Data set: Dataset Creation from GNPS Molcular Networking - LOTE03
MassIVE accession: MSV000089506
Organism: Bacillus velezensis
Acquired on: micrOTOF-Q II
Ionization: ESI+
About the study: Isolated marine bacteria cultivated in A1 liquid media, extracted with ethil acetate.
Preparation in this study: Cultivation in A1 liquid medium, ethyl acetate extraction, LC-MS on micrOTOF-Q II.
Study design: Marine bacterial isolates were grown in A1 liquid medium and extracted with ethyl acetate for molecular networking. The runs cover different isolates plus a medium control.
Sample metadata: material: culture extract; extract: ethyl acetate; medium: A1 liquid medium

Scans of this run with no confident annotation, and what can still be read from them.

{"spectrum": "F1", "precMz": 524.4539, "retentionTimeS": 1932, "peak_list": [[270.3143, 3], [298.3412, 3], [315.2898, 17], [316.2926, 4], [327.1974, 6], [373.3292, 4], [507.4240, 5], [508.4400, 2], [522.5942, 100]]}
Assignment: Tentative composition C28H62NO7+. Much of the strong signal is not assigned to this ion.

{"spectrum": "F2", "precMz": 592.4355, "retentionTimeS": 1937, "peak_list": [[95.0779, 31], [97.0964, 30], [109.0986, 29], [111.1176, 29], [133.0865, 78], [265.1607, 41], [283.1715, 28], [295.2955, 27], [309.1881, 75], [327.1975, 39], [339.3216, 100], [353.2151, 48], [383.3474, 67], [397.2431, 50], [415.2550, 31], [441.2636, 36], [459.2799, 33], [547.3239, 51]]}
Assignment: Small ions: 111.1176 C8H15+.

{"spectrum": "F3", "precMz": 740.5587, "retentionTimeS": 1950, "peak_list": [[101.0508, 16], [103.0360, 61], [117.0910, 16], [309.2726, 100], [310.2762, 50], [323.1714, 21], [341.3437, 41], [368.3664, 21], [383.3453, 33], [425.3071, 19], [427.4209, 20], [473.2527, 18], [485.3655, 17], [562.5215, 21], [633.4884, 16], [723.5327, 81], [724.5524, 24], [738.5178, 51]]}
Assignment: Mass differences fit NH3 to 723.5327.

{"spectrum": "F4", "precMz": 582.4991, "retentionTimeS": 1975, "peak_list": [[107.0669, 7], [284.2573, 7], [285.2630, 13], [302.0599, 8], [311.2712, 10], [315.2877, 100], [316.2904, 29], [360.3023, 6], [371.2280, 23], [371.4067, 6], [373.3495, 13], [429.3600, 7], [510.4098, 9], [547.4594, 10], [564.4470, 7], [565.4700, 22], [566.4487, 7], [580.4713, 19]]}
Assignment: Mass differences fit NH3 to 565.4700, H2O + NH3 to 547.4594.

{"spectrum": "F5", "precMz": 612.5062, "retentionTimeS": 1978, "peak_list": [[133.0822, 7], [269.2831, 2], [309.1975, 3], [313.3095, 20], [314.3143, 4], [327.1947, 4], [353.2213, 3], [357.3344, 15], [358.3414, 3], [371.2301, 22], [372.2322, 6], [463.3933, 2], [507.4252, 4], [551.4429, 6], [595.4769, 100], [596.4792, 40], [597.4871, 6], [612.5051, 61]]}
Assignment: Tentatively CCCCCCCCCCCCCCCCOCCOCCOCCOCCOCCOCCOCCOCCO or a related isomer (C32H66O9, [M+NH4]+). Class: Organooxygen compounds. (p = 0.58).
Annotated peaks: 313.3095 C20H41O2+ | 371.2301 C16H35O9+ | 507.4252 C28H59O7+ | 595.4769 C32H67O9+ (NH3 lost) | 612.5051 C32H70NO9+ (precursor)
Ranked candidates for C32H66O9 [M+NH4]+: CCCCCCCCCCCCCCCCOCCOCCOCCOCCOCCOCCOCCOCCO (0.58) | none of these (0.42)

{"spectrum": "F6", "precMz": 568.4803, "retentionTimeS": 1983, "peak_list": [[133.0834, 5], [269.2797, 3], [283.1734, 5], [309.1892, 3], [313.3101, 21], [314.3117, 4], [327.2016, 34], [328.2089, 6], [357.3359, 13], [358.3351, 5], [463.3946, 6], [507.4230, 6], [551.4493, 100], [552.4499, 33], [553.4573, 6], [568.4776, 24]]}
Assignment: Tentatively CCCCCCCCCCCCCCCCOCCOCCOCCOCCOCCOCCOCCO or a related isomer (C30H62O8, [M+NH4]+). Class: Organooxygen compounds. (p = 0.52).
Annotated peaks: 283.1734 C12H27O7+ | 327.2016 C14H31O8+ | 507.4230 C28H59O7+ (C2H7NO lost) | 551.4493 C30H63O8+ (NH3 lost) | 568.4776 C30H66NO8+ (precursor)
Ranked candidates for C30H62O8 [M+NH4]+: CCCCCCCCCCCCCCCCOCCOCCOCCOCCOCCOCCOCCO (0.52) | CCCCCCCCC(CCCCCC)COCCOCCOCCOCCOCCOCCOCCO (0.04) | none of these (0.44)

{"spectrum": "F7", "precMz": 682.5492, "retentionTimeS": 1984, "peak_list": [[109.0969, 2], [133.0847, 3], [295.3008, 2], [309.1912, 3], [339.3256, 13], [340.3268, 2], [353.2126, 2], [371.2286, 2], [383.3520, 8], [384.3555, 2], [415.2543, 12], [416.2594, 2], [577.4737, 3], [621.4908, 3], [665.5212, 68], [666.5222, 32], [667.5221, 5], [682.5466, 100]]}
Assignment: C36H76NO10+; most likely C36H72O10 as [M+NH4]+. No structure assigned. (p = 0.84).
Annotated peaks: 309.1912 C14H29O7+ | 339.3256 C22H43O2+ | 415.2543 C18H39O10+ | 621.4908 C34H69O9+ (C2H7NO lost) | 665.5212 C36H73O10+ (NH3 lost) | 682.5466 C36H76NO10+ (precursor)
Ranked candidates for C36H72O10 [M+NH4]+: CCCCCCCCC=CCCCCCCCCOCCOCCOCCOCCOCCOCCOCCOCCOCCO (0.45) | CCCCCCCCCCCCCCCCCCCC(=O)OCCOCCOCCOCCOCCOCCOCCOCCO (in silico) (0.04) | none of these (0.51)

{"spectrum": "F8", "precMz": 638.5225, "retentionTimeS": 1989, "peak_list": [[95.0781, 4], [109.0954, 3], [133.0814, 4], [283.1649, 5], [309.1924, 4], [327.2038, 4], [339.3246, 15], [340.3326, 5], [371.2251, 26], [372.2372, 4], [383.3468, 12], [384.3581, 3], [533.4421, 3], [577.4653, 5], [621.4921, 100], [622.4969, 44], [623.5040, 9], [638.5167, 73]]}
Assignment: C34H72NO9+; most likely C34H68O9 as [M+NH4]+. No structure assigned. (p = 0.87).
Annotated peaks: 339.3246 C22H43O2+ | 371.2251 C16H35O9+ | 577.4653 C32H65O8+ (C2H7NO lost) | 621.4921 C34H69O9+ (NH3 lost) | 638.5167 C34H72NO9+ (precursor)
Ranked candidates for C34H68O9 [M+NH4]+: CCCCCCCCC=CCCCCCCCCOCCOCCOCCOCCOCCOCCOCCOCCO (0.40) | none of these (0.60)

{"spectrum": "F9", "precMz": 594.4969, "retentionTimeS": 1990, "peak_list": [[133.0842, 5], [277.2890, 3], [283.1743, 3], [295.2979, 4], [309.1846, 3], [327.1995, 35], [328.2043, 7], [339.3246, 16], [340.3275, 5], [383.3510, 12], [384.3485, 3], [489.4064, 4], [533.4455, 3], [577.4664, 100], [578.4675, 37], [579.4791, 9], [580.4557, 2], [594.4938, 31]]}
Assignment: Tentative composition C32H68NO8+. (p = 0.71).
Annotated peaks: 327.1995 C14H31O8+ | 577.4664 C32H65O8+ (NH3 lost) | 594.4938 C32H68NO8+ (precursor)

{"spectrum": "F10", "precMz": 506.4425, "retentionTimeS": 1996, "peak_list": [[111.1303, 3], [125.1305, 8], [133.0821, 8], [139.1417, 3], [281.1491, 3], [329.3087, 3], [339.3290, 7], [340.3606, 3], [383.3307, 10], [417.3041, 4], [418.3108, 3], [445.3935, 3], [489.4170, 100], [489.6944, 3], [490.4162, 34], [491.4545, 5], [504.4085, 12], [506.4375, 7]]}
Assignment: C28H60NO6+; most likely C28H56O6 as [M+NH4]+. No structure assigned. A better scan would help confirm this. (p = 0.79).
Annotated peaks: 489.4170 C28H57O6+ (NH3 lost) | 506.4375 C28H60NO6+ (precursor)
Ranked candidates for C28H56O6 [M+NH4]+: CCCCCCCCC=CCCCCCCCCOCCOCCOCCOCCOCCO (0.37) | none of these (0.63)

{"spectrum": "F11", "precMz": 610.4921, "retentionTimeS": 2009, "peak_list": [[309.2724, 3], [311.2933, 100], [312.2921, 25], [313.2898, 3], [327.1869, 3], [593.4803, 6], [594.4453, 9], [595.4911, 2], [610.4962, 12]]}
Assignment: Composition C32H68NO9+; not identified further. Class: Fatty Acyls. A better scan would help confirm this. (p = 0.94).
Annotated peaks: 311.2933 C20H39O2+ | 312.2921 C19H38NO2+ | 610.4962 C32H68NO9+ (precursor)

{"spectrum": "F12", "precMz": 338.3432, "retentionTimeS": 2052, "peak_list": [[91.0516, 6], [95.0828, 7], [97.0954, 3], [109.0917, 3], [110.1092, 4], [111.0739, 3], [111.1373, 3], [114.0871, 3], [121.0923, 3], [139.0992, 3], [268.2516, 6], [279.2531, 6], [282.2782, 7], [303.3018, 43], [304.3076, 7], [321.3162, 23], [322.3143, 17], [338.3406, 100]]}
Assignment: Tentative composition C22H44NO+. A better scan would help confirm this.

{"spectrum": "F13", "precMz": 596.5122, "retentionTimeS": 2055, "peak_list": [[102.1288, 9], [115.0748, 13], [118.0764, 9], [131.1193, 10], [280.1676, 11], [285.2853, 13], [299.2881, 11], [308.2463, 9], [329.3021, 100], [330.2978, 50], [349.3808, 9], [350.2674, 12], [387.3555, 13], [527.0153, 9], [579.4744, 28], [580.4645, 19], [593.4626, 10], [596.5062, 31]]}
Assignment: Small ions: 131.1193 C6H15N2O+, 102.1288 C6H16N+.

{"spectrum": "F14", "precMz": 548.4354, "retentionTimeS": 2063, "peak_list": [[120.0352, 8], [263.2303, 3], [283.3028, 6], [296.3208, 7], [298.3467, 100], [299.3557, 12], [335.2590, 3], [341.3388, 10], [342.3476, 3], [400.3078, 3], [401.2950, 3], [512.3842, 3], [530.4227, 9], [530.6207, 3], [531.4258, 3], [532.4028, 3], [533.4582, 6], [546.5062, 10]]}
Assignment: Tentative composition C33H58NO5+. (p = 0.68).
Annotated peaks: 298.3467 C20H44N+ | 530.4227 C33H56NO4+ (H2O lost)

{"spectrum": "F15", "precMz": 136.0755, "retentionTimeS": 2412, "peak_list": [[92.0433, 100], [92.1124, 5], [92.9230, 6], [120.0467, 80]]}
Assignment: Tentative composition C8H10NO+. A better scan would help confirm this. Much of the strong signal is not assigned to this ion.
